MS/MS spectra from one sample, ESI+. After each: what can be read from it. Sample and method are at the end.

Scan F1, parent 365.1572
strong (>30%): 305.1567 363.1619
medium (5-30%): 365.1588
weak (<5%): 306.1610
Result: Ion formula probably C14H30KO8+. This ion alone may not settle the call. Much of the strong signal is not assigned to this ion. Elutes at 161 s.

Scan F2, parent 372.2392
strong (>30%): 85.0279 [C4H5O2+] 95.0859 [C7H11+] 109.1008 [C8H13+] 121.1015 [C9H13+] 123.1179 135.1159 [C10H15+] 144.1001 147.1174 [C11H15+] 153.1252 165.1290 171.1384 [C10H19O2+] 175.1121 [C12H15O+] 193.1239 211.1329 [C12H19O3+] 372.2372 [precursor]
medium (5-30%): 93.0689 [C7H9+] 127.1106 169.1216 [C10H17O2+]
Result: Ion formula probably C19H34NO6+. Elutes at 231 s.

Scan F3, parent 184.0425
strong (>30%): 109.0519 [C6H7NO+•] 118.0655 [C8H8N+ (loss of H2O2S)] 143.0725
medium (5-30%): 91.0535 [C7H7+ (loss of CH3NO2S)] 108.0448 [C6H6NO+ (loss of C2H4OS)] 110.0545 110.9886 115.0540 117.0588 142.0321 [C6H8NOS+ (loss of C2H2O)] 142.0651 144.0804 146.0612
weak (<5%): 80.0490 124.0502 143.0355 164.1056 170.0592
Result: Ion formula probably C8H10NO2S+. Elutes at 64 s.

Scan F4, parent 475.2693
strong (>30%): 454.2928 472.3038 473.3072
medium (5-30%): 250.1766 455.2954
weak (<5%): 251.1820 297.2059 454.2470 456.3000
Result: Ion formula C27H39O7+; adduct and structure open. This ion alone may not settle the call. Much of the strong signal is not assigned to this ion. Elutes at 301 s.

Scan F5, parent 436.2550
strong (>30%): 133.1008 [C10H13+] 141.0187 [C6H5O4+] 163.1478 [C12H19+] 189.1628 [C14H21+] 207.1745 [C14H23O+]
medium (5-30%): 81.0695 [C6H9+] 93.0697 [C7H9+] 107.0848 [C8H11+] 109.1011 [C8H13+] 121.1014 [C9H13+] 123.1164 [C9H15+] 137.0957 [C9H13O+] 147.1181 149.0965 [C10H13O+] 165.1631 [C12H21+] 190.1666 205.1601 223.1687 [C14H23O2+]
Result: Ion C20H38NO9+, likely [M+NH4]+ of C20H34O9; structure open. Elutes at 282 s.

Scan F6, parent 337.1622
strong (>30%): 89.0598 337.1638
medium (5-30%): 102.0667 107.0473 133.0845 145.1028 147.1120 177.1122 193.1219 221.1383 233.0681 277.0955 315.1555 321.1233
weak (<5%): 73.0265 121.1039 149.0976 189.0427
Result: Ranked ion formulas (unconfirmed): C14H21N6O4+ (score 0.09, explains 65%). By mass alone: 147.1120 C6H15N2O2+, 89.0598 C4H9O2+. Commonly read as 89.0598 (polyethylene glycol unit), though other structures fit. Elutes at 207 s.

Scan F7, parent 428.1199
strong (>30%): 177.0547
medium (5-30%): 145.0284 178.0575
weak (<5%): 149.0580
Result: Ranked ion formulas (unconfirmed): C22H23ClN3O2S+ (score 0.29, explains 95%). Elutes at 85 s.

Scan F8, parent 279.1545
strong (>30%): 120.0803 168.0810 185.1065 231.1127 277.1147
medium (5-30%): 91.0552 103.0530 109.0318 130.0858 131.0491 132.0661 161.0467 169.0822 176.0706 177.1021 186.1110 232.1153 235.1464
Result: By mass alone: 132.0661 C5H10NO3+. Elutes at 59 s.

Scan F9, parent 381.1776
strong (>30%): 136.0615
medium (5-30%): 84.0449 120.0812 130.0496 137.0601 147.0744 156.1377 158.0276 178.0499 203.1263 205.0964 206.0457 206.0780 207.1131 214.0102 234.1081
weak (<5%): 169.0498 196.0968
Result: By mass alone: 137.0601 C8H9O2+, 136.0615 C5H6N5+, 130.0496 C5H8NO3+, 120.0812 C8H10N+, 84.0449 C4H6NO+. Commonly read as 136.0615 (protonated adenine), 120.0812 (phenylalanine immonium), though other structures fit. Elutes at 37 s.

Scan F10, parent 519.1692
strong (>30%): 271.0788 [C10H16NaO7+]
medium (5-30%): 137.0597 [C8H9O2+] 146.0592 177.0894 [C9H14NaO2+] 272.0827 279.1312 289.1439 [C17H21O4+] 291.1334 293.1426
weak (<5%): 113.0611 171.1018 179.0687 265.0980 267.1209 [C12H20NaO5+] 269.1368 273.0822 341.1279 347.1470
Result: Ion formula probably C20H32NaO14+. Elutes at 191 s.

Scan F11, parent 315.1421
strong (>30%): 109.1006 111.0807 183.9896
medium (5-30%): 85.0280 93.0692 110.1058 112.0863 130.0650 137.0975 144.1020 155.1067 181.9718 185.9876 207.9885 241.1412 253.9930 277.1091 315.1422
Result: Mass differences fit C2H2O3 to 241.1412. By mass alone: 155.1067 C9H15O2+, 144.1020 C7H14NO2+, 130.0650 C9H8N+, 111.0807 C7H11O+, 109.1006 C8H13+, 93.0692 C7H9+, 85.0280 C4H5O2+. Commonly read as 130.0650 (indole methylene), though other structures fit. Elutes at 178 s.

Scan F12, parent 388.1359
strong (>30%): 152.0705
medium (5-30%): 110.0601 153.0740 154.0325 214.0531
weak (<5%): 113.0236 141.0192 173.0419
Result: By mass alone: 152.0705 C8H10NO2+, 110.0601 C6H8NO+. Elutes at 29 s.

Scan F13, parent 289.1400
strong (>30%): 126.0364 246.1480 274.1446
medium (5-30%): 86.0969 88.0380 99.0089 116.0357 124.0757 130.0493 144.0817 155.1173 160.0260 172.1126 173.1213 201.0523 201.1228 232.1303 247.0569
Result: Ion formula C12H21N2O6+; adduct and structure open. This scan alone may not settle the call. Much of the strong signal is not assigned to this ion. Elutes at 147 s.

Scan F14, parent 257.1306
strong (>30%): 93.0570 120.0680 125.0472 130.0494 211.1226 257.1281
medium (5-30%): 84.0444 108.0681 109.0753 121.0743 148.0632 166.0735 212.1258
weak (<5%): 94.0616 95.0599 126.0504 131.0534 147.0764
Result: By mass alone: 109.0753 C6H9N2+, 84.0444 C4H6NO+. Commonly read as 84.0444 (glutamate or glutamine fragment), though other structures fit. Elutes at 182 s.

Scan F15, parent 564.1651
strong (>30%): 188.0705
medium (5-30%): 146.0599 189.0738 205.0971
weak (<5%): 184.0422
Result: Ranked ion formulas (unconfirmed): C25H30N3O10S+ (score 0.26, explains 100%). Elutes at 64 s.

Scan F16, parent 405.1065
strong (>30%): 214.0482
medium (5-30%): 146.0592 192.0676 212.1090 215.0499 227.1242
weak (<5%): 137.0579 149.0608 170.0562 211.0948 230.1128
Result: Likely metal adduct ion. Elutes at 94 s.

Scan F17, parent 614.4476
strong (>30%): 227.2008 [C14H27O2+]
medium (5-30%): 228.2033
weak (<5%): 133.0870
Result: Likely CCCCCCCCCCCC(=O)OCCOCCOCCOCCOCCOCCOCCOCCOCCO or a close isomer (C30H60O11, [M+NH4]+). Class: Fatty Acyls. Elutes at 420 s.
Candidates for C30H60O11 [M+NH4]+, with the chance of each: 0.71 CCCCCCCCCCCC(=O)OCCOCCOCCOCCOCCOCCOCCOCCOCCO; 0.29 none of these

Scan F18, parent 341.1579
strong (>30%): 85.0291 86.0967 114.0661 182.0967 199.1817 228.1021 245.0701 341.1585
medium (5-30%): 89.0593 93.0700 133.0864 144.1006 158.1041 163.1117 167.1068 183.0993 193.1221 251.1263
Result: By mass alone: 163.1117 C11H15O+, 133.0864 C6H13O3+, 114.0661 C4H8N3O+, 93.0700 C7H9+, 89.0593 C4H9O2+, 86.0967 C5H12N+, 85.0291 C4H5O2+. Commonly read as 89.0593 (polyethylene glycol unit), 86.0967 (leucine or isoleucine immonium), though other structures fit. Elutes at 212 s.

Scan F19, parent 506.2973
strong (>30%): 277.2171 [C18H29O2+] 329.2106 [C21H29O3+] 504.2795
medium (5-30%): 85.0279 [C4H5O2+] 107.0853 [C8H11+] 121.1027 141.0175 [C6H5O4+] 143.0520 145.1011 [C11H13+] 157.1025 167.1054 215.0726 [C16H9N+•] 241.1955 [C18H25+] 269.1750 [C15H25O4+] 275.2000 [C18H27O2+] 278.2179 328.2474 [C18H34NO4+] 335.2168
Result: Ion formula probably C24H44NO10+. Elutes at 268 s.

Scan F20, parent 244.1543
strong (>30%): 85.0283 [C4H5O2+]
medium (5-30%): 83.0485 [C5H7O+] 101.0605 [C5H9O2+] 144.0810 [C10H10N+] 146.0590 [C9H8NO+ (loss of C3H14O3)] 185.0825
weak (<5%): 86.0290 118.0642 188.0718
Result: Ion formula C12H22NO4+; adduct and structure open. Class: Fatty Acyls. This scan alone may not settle the call. Elutes at 95 s.

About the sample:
Species: Homo sapiens
MS platform: maXis
Treatment: before probiotic supplement
Method: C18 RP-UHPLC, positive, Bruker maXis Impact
Material: urine
Clinical group: pregnant
Data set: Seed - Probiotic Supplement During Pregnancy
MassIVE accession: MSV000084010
